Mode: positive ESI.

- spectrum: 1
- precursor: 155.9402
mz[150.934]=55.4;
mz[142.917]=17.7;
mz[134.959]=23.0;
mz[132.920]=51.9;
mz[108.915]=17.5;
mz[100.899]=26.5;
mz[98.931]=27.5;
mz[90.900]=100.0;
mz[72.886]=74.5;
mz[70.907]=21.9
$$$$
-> Reads as inorganic or metal-containing ion. Estimated probability 0.80. It comes off at 1 s.

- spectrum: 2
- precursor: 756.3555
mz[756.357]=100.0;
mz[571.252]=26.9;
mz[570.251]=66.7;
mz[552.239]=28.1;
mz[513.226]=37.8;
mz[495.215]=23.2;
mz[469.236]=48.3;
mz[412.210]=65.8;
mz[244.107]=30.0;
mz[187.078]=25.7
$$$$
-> Ranked ion formulas (unconfirmed): C35H54N3O15+ (95% of fragment height). It comes off at 94 s.

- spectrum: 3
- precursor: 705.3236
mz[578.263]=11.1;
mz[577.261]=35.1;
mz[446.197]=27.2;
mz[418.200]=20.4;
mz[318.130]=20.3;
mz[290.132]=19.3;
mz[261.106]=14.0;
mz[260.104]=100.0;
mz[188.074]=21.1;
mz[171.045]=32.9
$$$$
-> Ranked ion formulas (unconfirmed): C35H49N2O13+ (94% of fragment height). It comes off at 153 s.

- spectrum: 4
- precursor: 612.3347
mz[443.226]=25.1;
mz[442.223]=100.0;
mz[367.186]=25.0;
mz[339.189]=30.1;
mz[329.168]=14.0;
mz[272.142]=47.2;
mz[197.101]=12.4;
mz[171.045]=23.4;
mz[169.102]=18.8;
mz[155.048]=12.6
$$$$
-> Ranked ion formulas (unconfirmed): C31H51NO9P+ (97% of fragment height). The first would be C31H50NO9P as [M+H]+. If C31H51NO9P+: assigned ions: 442.223 C18H37NO9P+, 367.186 C16H32O7P+, 197.101 C7H17O6+, 171.045 C11H7O2+, 169.102 C13H13+. It comes off at 156 s.

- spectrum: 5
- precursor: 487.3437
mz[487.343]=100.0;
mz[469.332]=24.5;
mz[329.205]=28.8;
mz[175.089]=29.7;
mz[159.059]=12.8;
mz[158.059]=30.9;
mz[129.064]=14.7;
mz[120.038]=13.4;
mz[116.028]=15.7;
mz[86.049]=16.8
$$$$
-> Precursor loses H2O to 469.332. It comes off at 201 s.

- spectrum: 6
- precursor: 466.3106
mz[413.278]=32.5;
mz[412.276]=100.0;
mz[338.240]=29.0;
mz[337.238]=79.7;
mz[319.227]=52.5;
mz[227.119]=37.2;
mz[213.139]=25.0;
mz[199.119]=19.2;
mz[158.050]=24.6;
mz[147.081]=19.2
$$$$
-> Precursor loses 3 H2O to 412.276. It comes off at 209 s.

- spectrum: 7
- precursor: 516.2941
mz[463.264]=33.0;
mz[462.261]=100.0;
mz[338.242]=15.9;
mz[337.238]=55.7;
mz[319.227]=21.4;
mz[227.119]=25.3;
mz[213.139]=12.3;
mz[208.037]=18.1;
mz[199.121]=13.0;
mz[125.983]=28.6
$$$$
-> Ranked ion formulas (unconfirmed): C24H42N3O9+ (90% of fragment height). Precursor loses 3 H2O to 462.261. It comes off at 213 s.

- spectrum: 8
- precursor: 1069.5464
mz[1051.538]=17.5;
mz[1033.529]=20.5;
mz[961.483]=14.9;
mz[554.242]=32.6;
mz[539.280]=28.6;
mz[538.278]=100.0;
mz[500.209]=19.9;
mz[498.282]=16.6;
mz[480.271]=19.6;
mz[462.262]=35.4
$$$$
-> The ion is C52H90KN2O14S2+. Another ion of the same compound would help confirm this. Some main peaks are unassigned, so the spectrum may be mixed. It comes off at 218 s.

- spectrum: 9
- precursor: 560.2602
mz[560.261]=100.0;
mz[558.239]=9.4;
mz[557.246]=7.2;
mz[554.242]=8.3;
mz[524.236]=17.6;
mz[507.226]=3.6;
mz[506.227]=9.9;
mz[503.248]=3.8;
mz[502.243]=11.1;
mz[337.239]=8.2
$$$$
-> Precursor loses 2 H2O to 524.236, 3 H2O to 506.227. It comes off at 220 s.

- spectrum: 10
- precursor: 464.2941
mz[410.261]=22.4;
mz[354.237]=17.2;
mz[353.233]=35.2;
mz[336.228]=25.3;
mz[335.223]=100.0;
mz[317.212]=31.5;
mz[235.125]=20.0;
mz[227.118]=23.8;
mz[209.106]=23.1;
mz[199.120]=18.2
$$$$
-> Precursor loses 3 H2O to 410.261. It comes off at 224 s.

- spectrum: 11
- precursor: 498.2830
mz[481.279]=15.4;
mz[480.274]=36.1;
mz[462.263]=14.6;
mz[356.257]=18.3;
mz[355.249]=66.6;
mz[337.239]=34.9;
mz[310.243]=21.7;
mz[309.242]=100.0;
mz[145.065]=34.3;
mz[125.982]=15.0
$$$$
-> Ranked ion formulas (unconfirmed): C24H40N3O8+ (91% of fragment height). The first would be C24H39N3O8 as [M+H]+. If C24H40N3O8+: fragment formulas: 480.274 C24H38N3O7+, 462.263 C24H36N3O6+, 355.249 C20H35O5+, 337.239 C20H33O4+, 309.242 C19H33O3+, 145.065 C10H9O+, 125.982 C4NO4+. Precursor loses H2O to 480.274, 2 H2O to 462.263. It comes off at 224 s.

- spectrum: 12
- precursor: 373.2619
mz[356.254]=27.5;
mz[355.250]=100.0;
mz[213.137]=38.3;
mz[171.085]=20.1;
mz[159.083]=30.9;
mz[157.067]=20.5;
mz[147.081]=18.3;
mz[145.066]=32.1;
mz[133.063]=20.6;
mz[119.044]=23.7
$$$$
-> Ranked ion formulas (unconfirmed): C21H33N4O2+ (59% of fragment height). Precursor loses H2O to 355.250. It comes off at 226 s.

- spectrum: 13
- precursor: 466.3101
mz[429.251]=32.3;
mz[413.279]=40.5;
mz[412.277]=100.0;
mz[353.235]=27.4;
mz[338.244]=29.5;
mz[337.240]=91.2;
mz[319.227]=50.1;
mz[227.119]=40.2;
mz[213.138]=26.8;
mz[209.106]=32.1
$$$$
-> Precursor loses 3 H2O to 412.277. It comes off at 237 s.

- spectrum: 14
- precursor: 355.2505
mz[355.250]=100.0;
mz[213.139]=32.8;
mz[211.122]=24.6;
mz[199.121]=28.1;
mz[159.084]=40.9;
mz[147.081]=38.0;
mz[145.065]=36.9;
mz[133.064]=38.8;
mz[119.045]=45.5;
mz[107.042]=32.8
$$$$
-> Unassigned. It comes off at 255 s.

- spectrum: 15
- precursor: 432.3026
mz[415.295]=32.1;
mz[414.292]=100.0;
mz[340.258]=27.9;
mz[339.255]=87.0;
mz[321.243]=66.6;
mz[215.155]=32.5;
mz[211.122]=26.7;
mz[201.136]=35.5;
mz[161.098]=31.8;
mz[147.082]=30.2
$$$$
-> Precursor loses H2O to 414.292. It comes off at 256 s.

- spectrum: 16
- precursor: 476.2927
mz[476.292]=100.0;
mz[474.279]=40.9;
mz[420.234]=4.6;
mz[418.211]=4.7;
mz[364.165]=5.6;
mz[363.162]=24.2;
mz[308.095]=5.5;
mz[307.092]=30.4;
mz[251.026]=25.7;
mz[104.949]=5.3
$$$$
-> Ranked ion formulas (unconfirmed): C29H38N3O3+ (55% of fragment height). It comes off at 350 s.

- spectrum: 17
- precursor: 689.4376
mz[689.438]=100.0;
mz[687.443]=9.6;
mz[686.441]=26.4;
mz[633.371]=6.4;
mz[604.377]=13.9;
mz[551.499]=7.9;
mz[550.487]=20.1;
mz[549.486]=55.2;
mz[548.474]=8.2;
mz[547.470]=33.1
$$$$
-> Tentative composition C34H57N8O7+. This spectrum alone may not be enough to confirm it. Some main peaks are unassigned, so the spectrum may be mixed. It comes off at 377 s.

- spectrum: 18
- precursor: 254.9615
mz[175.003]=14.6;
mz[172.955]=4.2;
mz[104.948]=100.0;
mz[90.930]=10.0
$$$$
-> Reads as inorganic or metal-containing ion. Estimated probability 0.80. It comes off at 549 s.

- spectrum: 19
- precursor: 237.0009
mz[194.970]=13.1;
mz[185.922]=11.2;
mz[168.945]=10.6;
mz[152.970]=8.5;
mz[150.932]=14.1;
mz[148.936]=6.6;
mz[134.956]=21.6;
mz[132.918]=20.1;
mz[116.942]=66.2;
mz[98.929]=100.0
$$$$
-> Reads as inorganic or metal-containing ion. Estimated probability 0.80. It comes off at 601 s.

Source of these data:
Mass spectrometer: impact HD
Sample: run type: medium control; setting: growth temperature 28 C; medium: DSMZ medium 514; extract: methanol
Dataset: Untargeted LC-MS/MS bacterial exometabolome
